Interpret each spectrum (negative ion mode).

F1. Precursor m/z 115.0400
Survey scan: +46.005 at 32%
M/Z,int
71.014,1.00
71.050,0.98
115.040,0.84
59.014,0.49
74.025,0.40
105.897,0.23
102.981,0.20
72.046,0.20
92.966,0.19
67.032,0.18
Mass differences fit CO2 to 71.050. Ion C5H7O3-, likely [M-H]- of C5H8O3; structure open. A better scan would help confirm this. (p = 0.90). Elutes at 507 s. Energy setting: 40.
Possible structures for C5H8O3 [M-H]- (probability): 5-oxopentanoate, O=CCCCC(=O)O: 26%; 4-methyloxetane-2-carboxylic acid, CC1CC(C(=O)O)O1: 11%; 4-(1-hydroxyethyl)oxetan-2-one, CC(O)C1CC(=O)O1: 5%; something else: 58%

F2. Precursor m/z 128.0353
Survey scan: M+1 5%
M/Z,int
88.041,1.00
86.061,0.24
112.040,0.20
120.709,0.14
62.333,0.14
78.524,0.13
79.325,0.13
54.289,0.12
Ion formula C5H6NO3-; adduct and structure open. Elutes at 545 s. Energy setting: 40.

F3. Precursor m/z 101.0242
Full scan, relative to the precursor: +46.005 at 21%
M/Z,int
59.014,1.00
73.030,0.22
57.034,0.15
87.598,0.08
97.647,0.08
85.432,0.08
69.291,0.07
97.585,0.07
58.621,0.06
Mass differences fit CO to 73.030, C2H2O to 59.014, CO2 to 57.034. Peaks explained: 73.030 C3H5O2-, 59.014 C2H3O2-, 57.034 C3H5O-. Ion formula C4H5O3-; adduct and structure open. (p = 1.00). Elutes at 531 s. Energy setting: 40.

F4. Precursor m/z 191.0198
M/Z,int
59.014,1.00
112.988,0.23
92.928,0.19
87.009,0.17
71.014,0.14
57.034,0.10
Ion C6H7O7-, likely [M-H]- of C6H8O7; structure open. (p = 0.85) The spectrum may be mixed. Elutes at 507 s. Energy setting: 40.
Possible structures for C6H8O7 [M-H]- (probability): O=C1OC(C(O)CO)C(O)=C1OO: 8%; 5-[(1S)-1,2-dihydroxyethyl]-3,3-dihydroxyoxolane-2,4-dione, O=C1OC(C(O)CO)C(=O)C1(O)O: 8%; dehydroascorbate (bicyclic form), O=C1OC2C(O)COC2(O)C1(O)O: 5%; 5-[(1S)-1,2-dihydroxyethyl]-3,4,5-trihydroxyfuran-2-one, O=C1OC(O)(C(O)CO)C(O)=C1O: 4%; O=C1OC(C(O)CO)C(O)(O)C1=O (in silico): 3%; something else: 72%

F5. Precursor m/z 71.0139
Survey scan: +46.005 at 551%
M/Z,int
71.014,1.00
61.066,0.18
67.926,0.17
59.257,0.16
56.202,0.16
Ion formula C3H3O2-; adduct and structure open. This ion alone may not settle the call. Elutes at 505 s. Energy setting: 40.

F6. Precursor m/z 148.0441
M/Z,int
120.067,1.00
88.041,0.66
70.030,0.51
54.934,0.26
Peaks explained: 88.041 C3H6NO2-, 70.030 C3H4NO-. Ion formula C5H10NO2S-; adduct and structure open. Some main peaks are unassigned, so the spectrum may be mixed. Elutes at 507 s. Energy setting: 40.

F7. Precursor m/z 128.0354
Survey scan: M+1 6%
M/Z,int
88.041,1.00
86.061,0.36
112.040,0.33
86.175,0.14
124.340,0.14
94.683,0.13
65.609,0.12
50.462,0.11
Ion formula C5H6NO3-; adduct and structure open. Elutes at 521 s. Energy setting: 40.

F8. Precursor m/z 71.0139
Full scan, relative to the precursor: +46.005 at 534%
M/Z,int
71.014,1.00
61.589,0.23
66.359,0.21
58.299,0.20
Ion formula probably C3H3O2-. This ion alone may not settle the call. Elutes at 545 s. Energy setting: 40.

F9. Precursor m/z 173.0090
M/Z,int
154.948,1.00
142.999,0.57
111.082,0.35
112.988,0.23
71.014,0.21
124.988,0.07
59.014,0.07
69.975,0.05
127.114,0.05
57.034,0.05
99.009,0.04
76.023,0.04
Mass differences fit CH2O to 142.999. Ion formula C6H5O6-; adduct and structure open. Some main peaks are unassigned, so the spectrum may be mixed. The spectrum may be mixed. Elutes at 509 s. Energy setting: 40.

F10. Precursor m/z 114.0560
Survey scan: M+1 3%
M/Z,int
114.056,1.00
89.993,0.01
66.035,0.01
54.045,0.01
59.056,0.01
Ion C5H8NO2-, likely [M-H]- of C5H9NO2; structure open. Elutes at 525 s. Energy setting: 40.

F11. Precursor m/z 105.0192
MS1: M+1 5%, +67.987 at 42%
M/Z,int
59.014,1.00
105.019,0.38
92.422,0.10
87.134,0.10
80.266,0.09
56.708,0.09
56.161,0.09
Mass differences fit CH2O2 to 59.014. Ion formula C3H5O4-; adduct and structure open. A better scan would help confirm this. (p = 0.98). Elutes at 527 s. Energy setting: 40.

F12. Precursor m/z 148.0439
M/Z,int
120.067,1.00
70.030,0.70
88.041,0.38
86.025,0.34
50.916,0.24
Fragments: 88.041 C3H6NO2-, 86.025 C3H4NO2-, 70.030 C3H4NO-. Ion formula C5H10NO2S-; adduct and structure open. (p = 0.92). Elutes at 543 s. Energy setting: 40.

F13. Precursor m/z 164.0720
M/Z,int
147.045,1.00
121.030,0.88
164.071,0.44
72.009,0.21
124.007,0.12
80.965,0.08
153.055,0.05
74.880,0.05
Mass differences fit NH3 to 147.045. Main product ions: 147.045 C9H7O2-, 121.030 C7H5O2-. Likely Phenylalanine, NC(Cc1ccccc1)C(=O)O or a close isomer (C9H11NO2, [M-H]-). (p = 0.88). Elutes at 515 s. Energy setting: 40.
Possible structures for C9H11NO2 [M-H]- (probability): Phenylalanine, NC(Cc1ccccc1)C(=O)O: 47%; something else: 53%

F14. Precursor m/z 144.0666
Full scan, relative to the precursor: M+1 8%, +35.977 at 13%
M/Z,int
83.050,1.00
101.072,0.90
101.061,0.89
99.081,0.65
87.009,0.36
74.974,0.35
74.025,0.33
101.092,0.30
Mass differences fit HNCO to 101.061. Ion formula probably C6H10NO3-. (p = 0.74). Elutes at 523 s. Energy setting: 40.
Possible structures for C6H11NO3 [M-H]- (probability): adipamic acid, NC(=O)CCCCC(=O)O: 12%; something else: 88%

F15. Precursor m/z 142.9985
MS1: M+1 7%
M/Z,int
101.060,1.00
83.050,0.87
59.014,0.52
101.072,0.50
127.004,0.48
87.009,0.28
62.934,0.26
Ion formula probably C5H3O5-. Some main peaks are unassigned, so the spectrum may be mixed. Elutes at 535 s. Energy setting: 40.

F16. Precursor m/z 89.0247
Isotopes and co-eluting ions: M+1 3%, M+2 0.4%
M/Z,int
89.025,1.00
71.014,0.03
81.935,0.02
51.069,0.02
Mass differences fit H2O to 71.014. Ion formula C3H5O3-; adduct and structure open. A better scan would help confirm this. Elutes at 511 s. Energy setting: 40.

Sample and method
Organism: Homo sapiens
Instrument: Thermo Q Exactive Plus Orbitrap
Study design: Metabolomics of myeloid cells isolated from glioblastoma patients, comparing tumor-infiltrating cells with peripheral blood cells. The study examines the creatine pathway in tumor-associated myeloid cells.
Material: peripheral blood myeloid cells
Clinical group: glioblastoma
Sample metadata: chromatography: HILIC; Water''s Xbridge amide (100 x 3mm, 3.5 um); treatment: PBMC
Title: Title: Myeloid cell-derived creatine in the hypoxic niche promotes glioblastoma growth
